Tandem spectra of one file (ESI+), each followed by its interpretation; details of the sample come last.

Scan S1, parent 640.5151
250.1798 -- 50 [C15H24NO2+]
293.2131 -- 218 [C18H29O3+]
313.2719 -- 207
367.2506 -- 182 [C21H35O5+]
367.3291 -- 55
369.3524 -- 265
567.2507 -- 63
605.4761 -- 1000 [C37H65O6+]
623.3160 -- 670
623.4921 -- 185 [C37H67O7+]
Annotation: Tentative composition C37H70NO7+. Elutes at 5.1 min.

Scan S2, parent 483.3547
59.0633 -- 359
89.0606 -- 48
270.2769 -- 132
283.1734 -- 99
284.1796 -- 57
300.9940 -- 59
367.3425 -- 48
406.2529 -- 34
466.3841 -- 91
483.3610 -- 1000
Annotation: Tentative composition C30H47N2O3+. Another ion of the same compound would help confirm this. Elutes at 5.1 min.

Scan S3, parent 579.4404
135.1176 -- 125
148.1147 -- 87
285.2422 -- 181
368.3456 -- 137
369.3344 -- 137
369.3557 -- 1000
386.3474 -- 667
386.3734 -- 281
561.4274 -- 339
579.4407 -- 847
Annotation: Tentative composition C38H59O4+. This scan alone may not settle the call. Elutes at 5.2 min.

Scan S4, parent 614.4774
147.1178 -- 19
161.1333 -- 27
175.1477 -- 13
193.0838 -- 14
203.1832 -- 14
259.2416 -- 15
273.2632 -- 14
369.3516 -- 1000 [C27H45+]
579.4382 -- 107
614.4778 -- 147 [precursor]
Annotation: Likely formula C38H60O5 ([M+NH4]+, ion C38H64NO5+). Class: Steroids and steroid derivatives. Elutes at 5.2 min.

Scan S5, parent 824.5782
184.0734 -- 67 [C5H15NO4P+]
641.5086 -- 116 [C41H70O3P+]
765.5006 -- 178
806.5674 -- 206 [C46H81NO8P+]
821.9188 -- 6
824.5767 -- 1000 [precursor]
Annotation: A weak lead: PC 38:5;O, C46H82NO9P, [M+H]+. Elutes at 5.2 min.

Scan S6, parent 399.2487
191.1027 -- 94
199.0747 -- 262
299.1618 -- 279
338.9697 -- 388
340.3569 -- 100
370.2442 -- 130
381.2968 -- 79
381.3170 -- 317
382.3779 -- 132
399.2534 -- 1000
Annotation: Composition C18H40O7P+; not identified further. Elutes at 5.3 min.

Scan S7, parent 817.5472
217.1586 -- 223 [C15H21O+]
219.1747 -- 1000 [C15H23O+]
260.1648 -- 87 [C16H22NO2+]
346.1761 -- 282 [C18H24N3O4+]
564.3427 -- 976 [C33H46N3O5+]
632.3316 -- 292 [C36H46N3O7+]
688.3947 -- 411 [C40H54N3O7+]
744.4565 -- 264 [C44H62N3O7+]
782.5085 -- 455 [C48H68N3O6+]
817.5452 -- 964 [precursor]
Annotation: Likely formula C48H69N3O7 ([M+NH4]+, ion C48H73N4O7+). Class: Benzene and substituted derivatives. Elutes at 5.3 min.
Candidates for C48H69N3O7 [M+NH4]+, with the chance of each: CC(C)(C)c1cc(Cn2c(=O)n(Cc3cc(C(C)(C)C)c(O)c(C(C)(C)C)c3)c(=O)n(C(O)c3cc(C(C)(C)C)c(O)c(C(C)(C)C)c3)c2=O)cc(C(C)(C)C)c1O (in silico) 0.12; CC(C)(C)c1cc(Cn2c(=O)n(Cc3cc(C(C)(C)C)c(O)c(C(C)(C)C)c3)c(=O)n(Cc3cc(C(C)(C)C)c(O)c(C(C)(C)CO)c3)c2=O)cc(C(C)(C)C)c1O (in silico) 0.04; none of these 0.84

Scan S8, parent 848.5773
184.0730 -- 7
665.5095 -- 129
789.5010 -- 190 [C43H75NaO9P+]
848.5749 -- 1000 [precursor]
Annotation: Likely the lipid PC 38:4;O (C46H84NO9P, [M+Na]+). Elutes at 5.3 min.

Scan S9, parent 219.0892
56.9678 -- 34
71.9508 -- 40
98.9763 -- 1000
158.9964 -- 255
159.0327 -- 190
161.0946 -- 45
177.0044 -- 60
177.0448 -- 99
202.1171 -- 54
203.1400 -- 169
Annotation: Reads as metal adduct ion. Elutes at 5.3 min.

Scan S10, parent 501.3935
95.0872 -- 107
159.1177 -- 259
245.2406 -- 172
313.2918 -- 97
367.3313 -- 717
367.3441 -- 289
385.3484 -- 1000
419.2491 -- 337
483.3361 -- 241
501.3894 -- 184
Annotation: Tentative composition C32H53O4+. Elutes at 5.3 min.

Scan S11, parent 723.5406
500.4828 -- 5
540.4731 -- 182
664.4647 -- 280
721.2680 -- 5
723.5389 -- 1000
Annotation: Composition C39H77N2NaO6P+; not identified further. This scan alone may not settle the call. Elutes at 5.3 min.

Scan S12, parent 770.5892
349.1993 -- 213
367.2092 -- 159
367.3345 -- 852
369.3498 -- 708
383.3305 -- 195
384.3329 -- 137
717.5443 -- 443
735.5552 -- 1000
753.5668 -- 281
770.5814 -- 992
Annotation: Losses from the precursor: NH3 to 753.5668, H2O + NH3 to 735.5552. Elutes at 5.3 min.

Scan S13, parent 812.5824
184.0733 -- 161 [C5H15NO4P+]
369.3488 -- 23
717.5302 -- 9
759.5673 -- 13
777.5464 -- 10
780.5585 -- 16
794.5698 -- 820 [C45H81NO8P+]
795.5101 -- 12
812.5805 -- 1000 [precursor]
Annotation: Likely formula C45H82NO9P ([M+H]+, ion C45H83NO9P+). Class: Glycerophospholipids. This scan alone may not settle the call. Elutes at 5.3 min.

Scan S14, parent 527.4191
116.0705 -- 27
119.0907 -- 20
147.1157 -- 45
159.0753 -- 142
161.1308 -- 40
175.1458 -- 25
215.1816 -- 19
287.2733 -- 27
369.3525 -- 1000 [C27H45+]
527.4247 -- 209 [precursor]
Annotation: Tentative composition C33H55N2O3+. Elutes at 5.4 min.

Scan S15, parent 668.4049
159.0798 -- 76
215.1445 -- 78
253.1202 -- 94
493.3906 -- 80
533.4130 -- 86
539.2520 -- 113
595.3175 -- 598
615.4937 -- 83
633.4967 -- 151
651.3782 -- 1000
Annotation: Losses from the precursor: NH3 to 651.3782. Ranked ion formulas (unconfirmed): C41H54N3O5+ (73% of fragment height). Assuming C41H54N3O5+: fragment formulas: 651.3782 C41H51N2O5+, 595.3175 C37H43N2O5+, 539.2520 C33H35N2O5+, 215.1445 C15H19O+, 159.0798 C11H11O+. Elutes at 5.4 min.

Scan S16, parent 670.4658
119.0856 -- 229 [C9H11+]
369.3496 -- 10
385.2950 -- 29
413.3260 -- 16
515.3635 -- 11
519.3669 -- 39
533.3501 -- 18
533.3811 -- 27
653.4406 -- 1000 [C40H61O7+]
670.4681 -- 469 [precursor]
Annotation: Likely formula C40H60O7 ([M+NH4]+, ion C40H64NO7+). Elutes at 5.4 min.
Candidates for C40H60O7 [M+NH4]+, with the chance of each: CCCCCCCCCCCCCCCCCC(=O)OCC(O)C1OC(c2ccc(C)cc2)OC2COC(c3ccc(C)cc3)OC21 0.30; CCCCCCCCCCCCCCCCCC(=O)OCC(O)C1OC(c2ccc(C)c(C)c2)OC2COC(c3ccccc3)OC21 (in silico) 0.03; CCCCCCCCCCCCCCCC(=O)OCC(O)C1OC(c2ccc(CC)cc2)OC2COC(c3ccc(CC)cc3)OC21 (in silico) 0.03; none of these 0.64

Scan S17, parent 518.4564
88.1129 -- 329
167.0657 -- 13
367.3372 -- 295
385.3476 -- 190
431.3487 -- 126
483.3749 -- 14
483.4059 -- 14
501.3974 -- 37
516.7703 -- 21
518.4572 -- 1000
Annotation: By mass alone: 88.1129 C5H14N+. Ranked ion formulas (unconfirmed): C33H60NO3+ (39% of fragment height). Elutes at 5.5 min.

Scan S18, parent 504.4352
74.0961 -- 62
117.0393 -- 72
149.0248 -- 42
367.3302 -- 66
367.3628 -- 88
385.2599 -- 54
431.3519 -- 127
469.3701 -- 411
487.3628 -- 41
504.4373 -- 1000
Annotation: Tentative composition C30H59NNaO3+. Another ion of the same compound would help confirm this. Elutes at 5.5 min.

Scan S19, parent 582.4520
165.1601 -- 31
196.0971 -- 34 [C10H14NO3+]
214.1073 -- 72 [C10H16NO4+]
247.2446 -- 24
369.3511 -- 451 [C27H45+]
381.3489 -- 30
383.3221 -- 24
564.4312 -- 114
564.4493 -- 92
582.4510 -- 1000 [precursor]
Annotation: Tentative composition C37H60NO4+. Another ion of the same compound would help confirm this. Elutes at 5.5 min.

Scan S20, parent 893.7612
429.3712 -- 1000 [C29H49O2+]
613.5139 -- 68
614.5131 -- 110
615.5235 -- 172
616.5253 -- 428 [C43H68O2+•]
833.5471 -- 81
858.5989 -- 65
875.6281 -- 53
876.5632 -- 125
893.7711 -- 58 [precursor]
Annotation: Tentative composition C58H101O6+. Elutes at 5.6 min.

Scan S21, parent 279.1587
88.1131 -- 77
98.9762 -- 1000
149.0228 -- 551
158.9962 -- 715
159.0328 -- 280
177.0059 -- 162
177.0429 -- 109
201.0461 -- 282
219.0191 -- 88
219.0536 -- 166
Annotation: Probably not a sample metabolite as such: calcium adduct ion, CaC10H27N2O4+. Elutes at 5.6 min.

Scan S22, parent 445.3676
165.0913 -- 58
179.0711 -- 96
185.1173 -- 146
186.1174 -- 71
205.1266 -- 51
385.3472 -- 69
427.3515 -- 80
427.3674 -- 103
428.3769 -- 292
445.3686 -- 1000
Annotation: Composition C29H49O3+; not identified further. This scan alone may not settle the call. Elutes at 5.6 min.

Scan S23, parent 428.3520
169.0654 -- 22
185.1163 -- 64
187.0759 -- 1000 [C12H11O2+]
243.1392 -- 688 [C16H19O2+]
299.2024 -- 532 [C20H27O2+]
355.2664 -- 427
411.1595 -- 26
411.3384 -- 43
411.3986 -- 35
428.3539 -- 614 [precursor]
Annotation: Tentative composition C28H46NO2+. Elutes at 5.6 min.

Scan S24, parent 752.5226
367.3358 -- 56
383.3317 -- 233 [C27H43O+]
384.3358 -- 23
547.4753 -- 31
569.4556 -- 84
693.4497 -- 128 [C37H67NaO8P+]
699.5340 -- 42 [C40H76O7P+]
717.5430 -- 69
735.5601 -- 32
752.5225 -- 1000 [precursor]
Annotation: Tentative composition C40H76NNaO8P+. Class: Glycerophospholipids. Elutes at 5.6 min.

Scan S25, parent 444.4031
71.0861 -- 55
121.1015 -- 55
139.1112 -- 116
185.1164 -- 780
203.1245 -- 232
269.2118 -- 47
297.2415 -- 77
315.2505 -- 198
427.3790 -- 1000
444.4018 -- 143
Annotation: Tentative composition C26H54NO4+. Another ion of the same compound would help confirm this. Elutes at 5.7 min.

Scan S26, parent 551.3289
243.2113 -- 10
327.0779 -- 203 [C18H16O4P+]
369.3583 -- 25
383.1417 -- 299 [C22H24O4P+]
439.2036 -- 819 [C26H32O4P+]
493.6825 -- 12
495.2644 -- 570 [C30H40O4P+]
551.3267 -- 1000 [precursor]
Annotation: Tentatively bis(2,4-ditert-butylphenyl) phenyl phosphate, CC(C)(C)c1ccc(OP(=O)(Oc2ccccc2)Oc2ccc(C(C)(C)C)cc2C(C)(C)C)c(C(C)(C)C)c1 (C34H47O4P, [M+H]+). Class: Organic phosphoric acids and derivatives. Elutes at 5.7 min.
Candidates for C34H47O4P [M+H]+, with the chance of each: bis(2,4-ditert-butylphenyl) phenyl phosphate, CC(C)(C)c1ccc(OP(=O)(Oc2ccccc2)Oc2ccc(C(C)(C)C)cc2C(C)(C)C)c(C(C)(C)C)c1 0.55; none of these 0.45

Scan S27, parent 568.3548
327.0786 -- 79 [C18H16O4P+]
383.1411 -- 157 [C22H24O4P+]
439.2029 -- 530 [C26H32O4P+]
495.2650 -- 437 [C30H40O4P+]
551.3281 -- 1000 [C34H48O4P+]
568.3553 -- 103 [precursor]
Annotation: Likely formula C34H47O4P ([M+NH4]+, ion C34H51NO4P+). Elutes at 5.7 min.
Candidates for C34H47O4P [M+NH4]+, with the chance of each: bis(2,4-ditert-butylphenyl) phenyl phosphate, CC(C)(C)c1ccc(OP(=O)(Oc2ccccc2)Oc2ccc(C(C)(C)C)cc2C(C)(C)C)c(C(C)(C)C)c1 0.22; CC(C)(C)c1ccc(OP(=O)(Oc2ccc(C(C)(C)C)cc2)Oc2ccc(C(C)(C)C)cc2C(C)(C)C)cc1 (in silico) 0.12; none of these 0.66

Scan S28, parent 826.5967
184.0735 -- 218 [C5H15NO4P+]
805.9897 -- 11
808.5827 -- 1000 [C46H83NO8P+]
826.5927 -- 540 [precursor]
Annotation: Likely the lipid PC 38:4;O (C46H84NO9P, [M+H]+). Elutes at 5.7 min.

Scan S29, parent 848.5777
665.5114 -- 119
789.5019 -- 223 [C43H75NaO9P+]
808.5783 -- 7
831.5424 -- 5
848.5751 -- 1000 [precursor]
Annotation: Likely the lipid PC 38:4;O (C46H84NO9P, [M+Na]+). Elutes at 5.7 min.

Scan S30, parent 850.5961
184.0731 -- 141 [C5H15NO4P+]
667.5237 -- 13
790.5175 -- 7
791.5117 -- 33
832.5835 -- 600 [C48H83NO8P+]
847.8702 -- 7
850.5934 -- 1000 [precursor]
Annotation: Likely the lipid PC 40:6;O (C48H84NO9P, [M+H]+). Elutes at 5.7 min.

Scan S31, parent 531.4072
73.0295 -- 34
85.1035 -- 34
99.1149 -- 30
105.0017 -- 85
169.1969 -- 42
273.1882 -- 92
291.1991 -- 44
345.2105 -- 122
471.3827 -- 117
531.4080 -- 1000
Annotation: [M+H]+ of C30H58O5S; a weak lead is CCCCCCCCCCCCOC(=O)CCSCCC(=O)OCCCCCCC(O)CCCCC or something close to it. Elutes at 5.7 min.

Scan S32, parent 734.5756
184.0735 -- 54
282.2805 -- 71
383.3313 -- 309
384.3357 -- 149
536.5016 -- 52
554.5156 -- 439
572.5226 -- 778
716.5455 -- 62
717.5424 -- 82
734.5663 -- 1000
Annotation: Losses from the precursor: C6H10O5 to 572.5226, C6H12O6 to 554.5156. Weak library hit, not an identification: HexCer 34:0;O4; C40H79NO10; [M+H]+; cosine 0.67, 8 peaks. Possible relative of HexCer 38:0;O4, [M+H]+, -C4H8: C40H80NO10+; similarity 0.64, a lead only. Elutes at 5.7 min.

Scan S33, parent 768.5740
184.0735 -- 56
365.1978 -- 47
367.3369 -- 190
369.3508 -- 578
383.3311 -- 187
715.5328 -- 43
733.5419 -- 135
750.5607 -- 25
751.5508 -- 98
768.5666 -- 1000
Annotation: Losses from the precursor: NH3 to 751.5508, H2O + NH3 to 733.5419. Elutes at 5.7 min.

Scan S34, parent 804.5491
146.9818 -- 9 [C2H5NaO4P+]
184.0730 -- 13
369.3519 -- 28
599.5027 -- 19
621.4855 -- 113
745.4756 -- 148 [C41H71NaO8P+]
746.5593 -- 14
769.5522 -- 8
787.5540 -- 22 [C44H79NNaO7P+•]
804.5518 -- 1000 [precursor]
Annotation: Likely formula C44H80NO8P ([M+Na]+, ion C44H80NNaO8P+). Class: Glycerophospholipids. Elutes at 6.0 min.

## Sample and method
Species: Rattus norvegicus
Sample metadata: material: plasma; genotype: high capacity runner; treatment: ad libitum feeding; feeding state: Fed; method: reversed phase LC-QTOF; time: 52 weeks of diet
Data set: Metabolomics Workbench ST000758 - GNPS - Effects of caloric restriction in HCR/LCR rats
